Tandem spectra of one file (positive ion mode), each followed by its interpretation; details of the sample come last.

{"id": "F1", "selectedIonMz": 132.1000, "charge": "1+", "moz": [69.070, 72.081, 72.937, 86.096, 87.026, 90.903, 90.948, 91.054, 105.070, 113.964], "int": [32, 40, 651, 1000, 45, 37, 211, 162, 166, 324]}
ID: Likely formula C6H13NO2 ([M+H]+, ion C6H14NO2+). Much of the strong signal is not assigned to this ion. It comes off at 3.5 min.

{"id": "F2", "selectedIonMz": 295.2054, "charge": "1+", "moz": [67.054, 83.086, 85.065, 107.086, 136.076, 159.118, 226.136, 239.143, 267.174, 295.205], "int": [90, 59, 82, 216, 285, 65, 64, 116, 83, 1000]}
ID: Ion formula probably C21H27O+. A better scan would help confirm this. Estimated probability 0.84. It comes off at 3.6 min.
Structure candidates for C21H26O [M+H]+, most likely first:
CC(=O)C1CCC2C3CCc4cc(C)ccc4C3=CCC12C, p=0.06
OC12CCCC3C4C5=CC67CCCC6(C=C(CCC5)C41)C2C37, p=0.04
CC(=O)C1CCC2c3cc4c(c(C)c3CCC12C)C=CCC4, p=0.03
none of these, p=0.87
Peak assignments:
295.205 = precursor
267.174 = C19H23O+ (loss of C2H4)
239.143 = C17H19O+ (loss of C4H8)
226.136 = C16H18O+•
159.118 = C12H15+
107.086 = C8H11+
85.065 = C5H9O+
83.086 = C6H11+
67.054 = C5H7+

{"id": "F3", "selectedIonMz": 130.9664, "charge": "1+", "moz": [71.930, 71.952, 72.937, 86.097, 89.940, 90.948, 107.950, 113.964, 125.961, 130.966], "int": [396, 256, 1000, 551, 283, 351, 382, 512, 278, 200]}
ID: Probably not a sample metabolite as such: iron adduct ion, FeC2H5NO2+. Estimated probability 0.97. It comes off at 3.6 min.

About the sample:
Species: Rattus norvegicus
MS platform: Q Exactive
Sample metadata: method: C18 reverse phase, positive mode, Q Exactive; setting: site NY; extract: 50% MeOH; material: cecum
Study: CMI - SEED - Cecum Metabolomics
Tags: rat, cecum, SEED, CMI
Accession: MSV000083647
